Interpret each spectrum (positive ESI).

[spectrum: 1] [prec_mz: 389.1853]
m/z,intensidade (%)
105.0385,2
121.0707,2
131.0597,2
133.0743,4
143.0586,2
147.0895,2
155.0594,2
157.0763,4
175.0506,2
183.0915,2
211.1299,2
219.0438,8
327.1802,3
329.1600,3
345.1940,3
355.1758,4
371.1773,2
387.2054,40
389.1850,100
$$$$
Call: Ion formula probably C24H25N2O3+. A better scan would help confirm this. tR 261 s.

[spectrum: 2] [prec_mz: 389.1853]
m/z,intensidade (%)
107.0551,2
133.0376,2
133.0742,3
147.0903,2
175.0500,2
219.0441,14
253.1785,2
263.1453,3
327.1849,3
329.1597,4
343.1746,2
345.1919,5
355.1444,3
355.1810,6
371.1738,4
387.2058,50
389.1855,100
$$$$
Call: Ion formula probably C24H25N2O3+. A better scan would help confirm this. tR 263 s.

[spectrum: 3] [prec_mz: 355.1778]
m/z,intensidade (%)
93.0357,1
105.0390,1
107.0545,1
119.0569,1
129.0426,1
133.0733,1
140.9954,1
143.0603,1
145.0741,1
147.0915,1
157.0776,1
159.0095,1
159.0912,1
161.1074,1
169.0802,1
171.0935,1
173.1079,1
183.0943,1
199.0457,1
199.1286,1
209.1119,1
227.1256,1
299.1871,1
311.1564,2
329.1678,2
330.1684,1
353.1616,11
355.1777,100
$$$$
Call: By mass alone: 173.1079 C11H13N2+, 161.1074 C10H13N2+, 143.0603 C9H7N2+. tR 270 s.

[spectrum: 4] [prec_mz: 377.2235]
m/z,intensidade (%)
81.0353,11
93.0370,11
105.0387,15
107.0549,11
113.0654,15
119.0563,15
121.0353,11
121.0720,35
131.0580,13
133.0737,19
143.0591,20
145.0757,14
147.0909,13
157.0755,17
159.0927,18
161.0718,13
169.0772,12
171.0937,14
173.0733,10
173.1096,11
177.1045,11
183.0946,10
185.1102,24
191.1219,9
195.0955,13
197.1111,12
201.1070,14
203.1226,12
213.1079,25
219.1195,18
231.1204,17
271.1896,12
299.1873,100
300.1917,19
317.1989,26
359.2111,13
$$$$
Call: Neutral losses: H2O to 359.2111. By mass alone: 157.0755 C10H9N2+, 145.0757 C9H9N2+. tR 270 s.

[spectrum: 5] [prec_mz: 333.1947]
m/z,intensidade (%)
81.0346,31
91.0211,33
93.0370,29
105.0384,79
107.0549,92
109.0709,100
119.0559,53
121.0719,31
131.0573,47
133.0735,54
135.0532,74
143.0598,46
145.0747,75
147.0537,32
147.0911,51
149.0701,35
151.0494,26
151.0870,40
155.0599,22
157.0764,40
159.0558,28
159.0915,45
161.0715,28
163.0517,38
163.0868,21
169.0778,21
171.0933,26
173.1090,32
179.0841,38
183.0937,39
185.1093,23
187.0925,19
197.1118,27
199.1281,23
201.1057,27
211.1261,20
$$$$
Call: By mass alone: 157.0764 C10H9N2+, 151.0870 C8H11N2O+, 143.0598 C9H7N2+. tR 271 s.

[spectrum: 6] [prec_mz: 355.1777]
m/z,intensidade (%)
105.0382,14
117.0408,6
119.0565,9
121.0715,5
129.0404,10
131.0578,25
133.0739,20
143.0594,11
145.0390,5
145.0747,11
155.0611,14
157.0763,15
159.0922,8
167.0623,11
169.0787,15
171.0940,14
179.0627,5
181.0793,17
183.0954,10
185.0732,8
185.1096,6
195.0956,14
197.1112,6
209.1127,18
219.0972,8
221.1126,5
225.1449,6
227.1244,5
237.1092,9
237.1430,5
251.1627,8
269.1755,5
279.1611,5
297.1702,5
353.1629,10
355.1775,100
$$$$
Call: Neutral losses: C3H2O3 to 269.1755. By mass alone: 157.0763 C10H9N2+. tR 274 s.

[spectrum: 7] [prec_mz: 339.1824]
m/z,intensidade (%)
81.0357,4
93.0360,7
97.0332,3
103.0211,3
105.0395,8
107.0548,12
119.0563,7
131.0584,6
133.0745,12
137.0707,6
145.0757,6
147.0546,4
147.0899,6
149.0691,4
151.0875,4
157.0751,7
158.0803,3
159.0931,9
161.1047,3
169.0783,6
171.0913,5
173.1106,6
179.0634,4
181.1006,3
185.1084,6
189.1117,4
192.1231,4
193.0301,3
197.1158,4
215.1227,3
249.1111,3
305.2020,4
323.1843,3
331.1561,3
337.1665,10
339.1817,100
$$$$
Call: Ion formula probably C19H23N4O2+. A better scan would help confirm this. tR 275 s.

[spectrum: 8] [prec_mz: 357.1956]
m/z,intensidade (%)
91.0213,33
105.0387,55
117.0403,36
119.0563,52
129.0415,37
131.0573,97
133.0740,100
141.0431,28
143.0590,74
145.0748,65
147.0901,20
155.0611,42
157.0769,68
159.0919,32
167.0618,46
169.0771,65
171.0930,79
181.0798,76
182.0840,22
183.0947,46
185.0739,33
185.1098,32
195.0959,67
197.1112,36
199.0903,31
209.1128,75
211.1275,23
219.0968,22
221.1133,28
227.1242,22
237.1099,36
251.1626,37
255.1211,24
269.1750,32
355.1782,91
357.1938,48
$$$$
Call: No confident match or formula. tR 275 s.

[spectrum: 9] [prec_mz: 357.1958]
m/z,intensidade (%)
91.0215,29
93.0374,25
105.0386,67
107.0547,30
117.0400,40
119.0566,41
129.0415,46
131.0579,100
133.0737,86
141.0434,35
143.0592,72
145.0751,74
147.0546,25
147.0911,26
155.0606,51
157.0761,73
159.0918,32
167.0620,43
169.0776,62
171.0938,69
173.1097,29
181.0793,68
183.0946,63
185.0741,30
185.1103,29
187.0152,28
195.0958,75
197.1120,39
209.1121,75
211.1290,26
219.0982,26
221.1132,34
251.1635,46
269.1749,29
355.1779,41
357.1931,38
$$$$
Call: By mass alone: 157.0761 C10H9N2+. tR 276 s.

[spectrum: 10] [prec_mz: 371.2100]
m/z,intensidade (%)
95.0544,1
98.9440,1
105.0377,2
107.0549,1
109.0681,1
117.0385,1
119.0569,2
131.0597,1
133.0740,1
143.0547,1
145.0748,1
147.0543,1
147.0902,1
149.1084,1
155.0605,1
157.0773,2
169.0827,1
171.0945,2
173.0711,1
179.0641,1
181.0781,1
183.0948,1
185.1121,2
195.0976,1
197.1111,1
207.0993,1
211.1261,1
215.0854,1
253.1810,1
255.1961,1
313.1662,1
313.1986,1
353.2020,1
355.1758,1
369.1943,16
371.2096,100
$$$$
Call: Ranked ion formulas (unconfirmed): C18H32N2O4P+ 0.66. The first would be C18H31N2O4P as [M+H]+. tR 276 s.

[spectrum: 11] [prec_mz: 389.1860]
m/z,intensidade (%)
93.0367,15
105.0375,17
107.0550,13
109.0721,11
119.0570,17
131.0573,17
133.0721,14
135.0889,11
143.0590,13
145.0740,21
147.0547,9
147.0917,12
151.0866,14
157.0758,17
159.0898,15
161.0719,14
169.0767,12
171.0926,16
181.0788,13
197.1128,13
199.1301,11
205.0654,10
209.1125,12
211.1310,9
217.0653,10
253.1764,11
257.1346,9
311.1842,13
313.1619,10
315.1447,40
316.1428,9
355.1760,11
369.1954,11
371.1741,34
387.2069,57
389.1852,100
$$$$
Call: Neutral losses: H2O to 371.1741. By mass alone: 169.0767 C11H9N2+, 157.0758 C10H9N2+, 151.0866 C8H11N2O+. tR 277 s.

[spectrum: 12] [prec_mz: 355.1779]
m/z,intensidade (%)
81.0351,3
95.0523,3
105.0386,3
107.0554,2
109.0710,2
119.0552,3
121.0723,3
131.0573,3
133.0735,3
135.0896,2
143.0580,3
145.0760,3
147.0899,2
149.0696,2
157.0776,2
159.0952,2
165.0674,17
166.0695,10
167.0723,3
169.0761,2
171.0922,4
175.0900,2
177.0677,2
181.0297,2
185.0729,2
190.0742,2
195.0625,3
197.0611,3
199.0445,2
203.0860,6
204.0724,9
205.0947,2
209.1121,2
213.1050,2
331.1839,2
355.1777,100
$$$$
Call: By mass alone: 171.0922 C11H11N2+, 145.0760 C9H9N2+. tR 280 s.

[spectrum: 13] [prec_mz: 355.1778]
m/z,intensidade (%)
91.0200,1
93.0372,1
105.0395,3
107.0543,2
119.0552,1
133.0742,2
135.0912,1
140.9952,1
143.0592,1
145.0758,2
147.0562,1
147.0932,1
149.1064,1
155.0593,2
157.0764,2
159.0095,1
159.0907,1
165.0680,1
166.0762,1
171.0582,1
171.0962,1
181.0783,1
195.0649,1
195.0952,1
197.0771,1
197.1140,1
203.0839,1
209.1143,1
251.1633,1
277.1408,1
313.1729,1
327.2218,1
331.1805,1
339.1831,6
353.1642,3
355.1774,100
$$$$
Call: By mass alone: 157.0764 C10H9N2+, 145.0758 C9H9N2+, 135.0912 C8H11N2+. tR 286 s.

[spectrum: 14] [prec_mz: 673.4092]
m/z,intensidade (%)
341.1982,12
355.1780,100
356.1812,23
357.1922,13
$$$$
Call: Ion formula probably C40H58NaO7+. Another ion of the same compound would help confirm this. tR 287 s.

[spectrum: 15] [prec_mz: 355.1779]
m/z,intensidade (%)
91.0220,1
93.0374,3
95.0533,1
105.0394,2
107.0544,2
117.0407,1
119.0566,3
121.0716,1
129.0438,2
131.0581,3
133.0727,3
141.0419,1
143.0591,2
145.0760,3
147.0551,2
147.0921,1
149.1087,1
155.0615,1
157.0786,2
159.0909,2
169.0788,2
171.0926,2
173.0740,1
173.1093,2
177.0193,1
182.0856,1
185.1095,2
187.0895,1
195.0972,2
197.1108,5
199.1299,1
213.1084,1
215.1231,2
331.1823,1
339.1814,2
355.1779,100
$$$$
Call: By mass alone: 145.0760 C9H9N2+. tR 288 s.

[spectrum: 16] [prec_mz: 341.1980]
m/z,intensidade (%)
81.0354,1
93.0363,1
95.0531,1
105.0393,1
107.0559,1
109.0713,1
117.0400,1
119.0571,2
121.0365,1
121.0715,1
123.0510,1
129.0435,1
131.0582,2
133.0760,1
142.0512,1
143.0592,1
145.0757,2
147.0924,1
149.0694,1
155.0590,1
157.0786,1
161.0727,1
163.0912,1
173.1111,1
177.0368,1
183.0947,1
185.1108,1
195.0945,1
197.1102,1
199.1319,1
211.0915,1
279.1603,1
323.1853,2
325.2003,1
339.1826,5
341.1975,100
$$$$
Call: By mass alone: 145.0757 C9H9N2+. tR 288 s.

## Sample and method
Sample origin: Sarcophyton glaucum
Instrument: maXis
Preparation in this study: Dried coral extracted with dichloromethane-methanol (1:1); internal standard added; reverse-phase C18 LC, ESI positive, maXis QTOF.
Latitude and longitude as deposited: 7.27 N, 134.53 E
Genotype: clade F
Material: soft coral tissue, dried
Extract: dichloromethane-methanol (1:1)
Method: C18 reverse phase, ESI positive, maXis
Title: Sarcophyton coral samples from Palau
Tags: coral
